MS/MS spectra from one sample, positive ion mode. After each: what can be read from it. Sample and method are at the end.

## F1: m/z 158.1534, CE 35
57.0696;10 C4H9+
58.0648;81 C3H8N+
67.0540;3 C5H7+
81.0695;6 C6H9+
85.0644;12 C5H9O+
102.0908;7 C5H12NO+
123.1163;9 C9H15+
158.1534;100 C9H20NO+ (precursor)
What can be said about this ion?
Likely 2,2,6,6-Tetramethyl-4-piperidinol, CC1(C)CC(O)CC(C)(C)N1 (C9H19NO, [M+H]+). Estimated probability 0.76. Retention 4.9 min.
Structure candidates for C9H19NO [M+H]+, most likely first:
  2,2,6,6-Tetramethyl-4-piperidinol, CC1(C)CC(O)CC(C)(C)N1 76%
  something else 24%

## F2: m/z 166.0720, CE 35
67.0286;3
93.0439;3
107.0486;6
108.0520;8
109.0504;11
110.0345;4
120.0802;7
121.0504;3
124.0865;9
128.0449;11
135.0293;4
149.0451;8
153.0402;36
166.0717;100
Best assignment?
Likely formula C6H7N5O ([M+H]+, ion C6H8N5O+). Retention 4.8 min.

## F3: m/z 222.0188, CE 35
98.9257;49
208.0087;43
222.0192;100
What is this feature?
The ion is C5H13KNO4S+. This ion alone may not settle the call. Retention 5.0 min.

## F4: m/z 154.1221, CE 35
53.9184;4
64.0951;3
70.0648;11 C4H8N+
80.0489;4 C5H6N+
108.0439;5
108.0801;5 C7H10N+
110.0958;56 C7H12N+
126.0544;6
136.1115;46 C9H14N+
137.1068;29
147.0393;4
154.1220;100 C9H16NO+ (precursor)
Best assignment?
Likely formula C9H15NO ([M+H]+, ion C9H16NO+). Estimated probability 0.84. Retention 5.0 min.
Structure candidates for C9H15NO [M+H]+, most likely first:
  2-pyrrolidin-1-ylcyclopentan-1-one, O=C1CCCC1N1CCCC1 21%
  something else 79%

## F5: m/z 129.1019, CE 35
55.0540;8 C4H7+
70.0649;8 C4H8N+
71.0488;9 C4H7O+
84.8922;6
86.0596;20 C4H8NO+
87.0630;41
88.0753;5 C4H10NO+
90.0357;7
111.0911;14 C6H11N2+
112.0583;8
112.0751;9 C6H10NO+
114.0340;7
129.1017;100 C6H13N2O+ (precursor)
Which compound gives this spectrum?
Likely formula C6H12N2O ([M+H]+, ion C6H13N2O+). Estimated probability 0.71. Retention 4.8 min.

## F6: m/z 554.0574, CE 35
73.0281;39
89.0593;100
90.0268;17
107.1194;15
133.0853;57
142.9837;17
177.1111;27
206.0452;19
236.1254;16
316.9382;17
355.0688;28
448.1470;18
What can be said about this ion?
Unknown. The spectrum may be mixed. Retention 4.9 min.

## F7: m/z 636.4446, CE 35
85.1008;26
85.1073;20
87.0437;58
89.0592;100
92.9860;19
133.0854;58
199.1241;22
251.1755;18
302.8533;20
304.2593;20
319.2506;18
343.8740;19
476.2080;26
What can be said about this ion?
No confident match or formula. Retention 4.9 min.

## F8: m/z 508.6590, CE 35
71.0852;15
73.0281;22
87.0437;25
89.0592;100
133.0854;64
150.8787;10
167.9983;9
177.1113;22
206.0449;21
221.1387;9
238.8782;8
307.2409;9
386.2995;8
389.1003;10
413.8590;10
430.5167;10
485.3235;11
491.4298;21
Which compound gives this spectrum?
Unknown. The spectrum may be mixed. Retention 4.9 min.

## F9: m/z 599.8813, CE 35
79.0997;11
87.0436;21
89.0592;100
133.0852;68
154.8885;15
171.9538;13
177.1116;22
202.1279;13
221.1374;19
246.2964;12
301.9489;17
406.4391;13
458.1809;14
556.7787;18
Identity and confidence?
Not annotated. The spectrum may be mixed. Retention 5.0 min.

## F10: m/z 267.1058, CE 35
73.0281;16 C3H5O2+
98.9836;25
200.7915;19
211.2390;16
267.1057;100 C9H16N4NaO4+ (precursor)
What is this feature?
Likely formula C9H16N4O4 ([M+Na]+, ion C9H16N4NaO4+). This ion alone may not settle the call. Estimated probability 0.81. Retention 4.9 min.

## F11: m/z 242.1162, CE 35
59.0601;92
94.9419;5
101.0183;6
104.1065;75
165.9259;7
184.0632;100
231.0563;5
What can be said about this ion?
Unknown. Retention 4.9 min.

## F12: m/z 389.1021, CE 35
86.0960;5 C5H12N+
89.0592;5 C4H9O2+
133.0851;5 C6H13O3+
146.9714;10
206.0449;100 C5H13NNaO4S+
389.1014;7 C10H26N2NaO8S2+ (precursor)
Which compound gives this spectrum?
Likely choline sulfate, C[N+](C)(C)CCOS(=O)(=O)[O-] (C5H13NO4S, [2M+Na]+). Likely class: Organic sulfuric acids and derivatives. This ion alone may not settle the call. Estimated probability 0.74. Retention 4.9 min.

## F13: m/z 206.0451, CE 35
56.9768;3 H2NaS+
59.0251;3
71.0726;7
86.0960;32 C5H12N+
91.0537;4
92.0925;3
92.9491;3
96.0590;3
107.1035;3
116.0523;5
126.0882;5 C5H13NNaO+ (*OCC[N+](C)(C)C)
136.0749;8
146.9716;36 C2H4NaO4S+
178.1261;3
184.0099;3
206.0450;100 C5H13NNaO4S+ (precursor)
Annotation?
Likely choline sulfate, C[N+](C)(C)CCOS(=O)(=O)[O-] (C5H13NO4S, [M+Na]+). Likely class: Organic sulfuric acids and derivatives. Estimated probability 0.76. Retention 5.0 min.
Structure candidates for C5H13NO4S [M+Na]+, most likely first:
  choline sulfate, C[N+](C)(C)CCOS(=O)(=O)[O-] 76%
  something else 24%

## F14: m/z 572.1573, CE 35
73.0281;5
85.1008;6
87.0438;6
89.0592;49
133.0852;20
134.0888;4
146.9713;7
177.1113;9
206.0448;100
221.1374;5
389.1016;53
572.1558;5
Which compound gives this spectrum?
No annotation. The spectrum may be mixed. Retention 4.9 min.

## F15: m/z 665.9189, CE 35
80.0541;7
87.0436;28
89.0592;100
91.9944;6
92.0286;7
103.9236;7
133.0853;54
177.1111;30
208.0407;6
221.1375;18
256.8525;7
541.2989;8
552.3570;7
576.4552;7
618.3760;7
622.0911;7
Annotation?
No confident match or formula. The spectrum may be mixed. Retention 5.0 min.

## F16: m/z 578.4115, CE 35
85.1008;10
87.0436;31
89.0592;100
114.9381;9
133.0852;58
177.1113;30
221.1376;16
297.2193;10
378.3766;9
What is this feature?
Not annotated. The spectrum may be mixed. Retention 5.0 min.

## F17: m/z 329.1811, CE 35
60.0441;71 C2H6NO+
60.0458;12
74.9490;6
75.9575;6
84.0440;23 C4H6NO+
86.0960;44 C5H12N+
98.9837;100
105.0654;58 C3H9N2O2+
147.8345;6
167.9212;6
174.9914;11
197.1277;31 C10H17N2O2+
225.1232;11 C11H17N2O3+
268.2637;7
282.9557;7
312.1524;10
What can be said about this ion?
Likely formula C14H24N4O5 ([M+H]+, ion C14H25N4O5+). Estimated probability 0.94. Retention 4.9 min.
Structure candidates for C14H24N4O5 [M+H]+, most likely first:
  CC(C)CC(NC(=O)C1CCC(=O)N1)C(=O)NC(CO)C(N)=O (in silico) 15%
  something else 85%

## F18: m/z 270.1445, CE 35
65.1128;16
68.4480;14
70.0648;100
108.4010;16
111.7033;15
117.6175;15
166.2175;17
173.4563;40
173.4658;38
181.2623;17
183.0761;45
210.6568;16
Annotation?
The ion is C12H20N3O4+. This scan alone may not settle the call. Some main peaks are unassigned, so the spectrum may be mixed. Retention 4.8 min.

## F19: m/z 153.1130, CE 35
70.0648;47 C4H8N+
80.0491;8 C5H6N+
82.0647;17 C5H8N+
83.0599;10 C4H7N2+
84.0804;10 C5H10N+
94.0647;7 C6H8N+
95.0599;11 C5H7N2+
96.0677;14
109.0755;8 C6H9N2+
111.0912;80 C6H11N2+
124.0753;4
135.0912;34
136.0754;5
138.0895;5
153.1129;100 C7H13N4+ (precursor)
Which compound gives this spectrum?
Likely formula C7H12N4 ([M+H]+, ion C7H13N4+). Estimated probability 0.85. Retention 4.9 min.

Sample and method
Sample origin: Homo sapiens
Instrument: Obitrap ID-X Tribrid
Sample: time: 219 days post-mortem; decomposition stage: Skeletonised; clinical group: deceased body donor; material: tibial bone; method: HILIC, positive ESI, metabolomics
Title: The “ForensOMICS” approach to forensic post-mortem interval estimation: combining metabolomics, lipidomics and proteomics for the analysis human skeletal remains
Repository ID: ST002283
